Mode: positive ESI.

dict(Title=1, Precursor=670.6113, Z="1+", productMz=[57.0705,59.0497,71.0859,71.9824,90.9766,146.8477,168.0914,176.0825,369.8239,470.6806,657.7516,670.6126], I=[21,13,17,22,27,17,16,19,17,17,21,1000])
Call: Composition C42H81NNaO3+; not identified further. Another ion of the same compound would help confirm this. Retention time: 457 s.

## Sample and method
Source: Mus musculus
MS platform: Q Exactive
Study design: Mice were raised for 10 weeks under normal oxygen or intermittent hypoxia.
Material: pulmonary artery
Data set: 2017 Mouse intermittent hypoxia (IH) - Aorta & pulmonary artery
Keywords: intermittent hypoxia, Pulmonary Artery, Aorta
